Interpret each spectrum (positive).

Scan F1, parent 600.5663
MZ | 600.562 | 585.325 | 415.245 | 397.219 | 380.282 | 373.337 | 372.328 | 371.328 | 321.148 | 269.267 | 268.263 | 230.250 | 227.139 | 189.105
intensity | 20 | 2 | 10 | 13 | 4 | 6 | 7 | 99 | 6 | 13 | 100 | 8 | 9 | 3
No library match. Tentative formulas, best first: C40H74NO2+, score 0.40. Retention time: 5.2 min.

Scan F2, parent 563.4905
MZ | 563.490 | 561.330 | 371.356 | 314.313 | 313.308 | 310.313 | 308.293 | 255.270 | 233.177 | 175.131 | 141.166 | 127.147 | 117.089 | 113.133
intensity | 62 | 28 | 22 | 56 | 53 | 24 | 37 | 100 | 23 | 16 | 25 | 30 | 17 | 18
Ion formula probably C32H67O7+. This scan alone may not settle the call. Retention time: 9.0 min.

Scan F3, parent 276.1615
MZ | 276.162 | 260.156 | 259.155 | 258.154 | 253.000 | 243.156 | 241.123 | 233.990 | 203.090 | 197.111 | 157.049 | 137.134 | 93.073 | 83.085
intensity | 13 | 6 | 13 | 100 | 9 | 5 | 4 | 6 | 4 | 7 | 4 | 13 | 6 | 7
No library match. Tentative formulas, best first: C13H26NO3S+, score 0.24. Low-mass fragments fit 83.085 C6H11+. Retention time: 2.9 min.

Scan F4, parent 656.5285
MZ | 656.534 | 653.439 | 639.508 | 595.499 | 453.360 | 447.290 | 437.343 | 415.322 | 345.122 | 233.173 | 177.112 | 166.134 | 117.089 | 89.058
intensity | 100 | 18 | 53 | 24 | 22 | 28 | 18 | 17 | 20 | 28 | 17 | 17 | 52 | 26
Ion formula probably C34H74NO10+. This spectrum alone may not be enough to confirm it. Retention time: 8.0 min.

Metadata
Species: Homo sapiens
Mass spectrometer: maXis
Preparation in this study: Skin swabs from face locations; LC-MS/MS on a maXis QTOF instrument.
Sample metadata: time: day 14, 0 hours after use; material: facial skin swab; treatment: Colgate facial cleanser
Project: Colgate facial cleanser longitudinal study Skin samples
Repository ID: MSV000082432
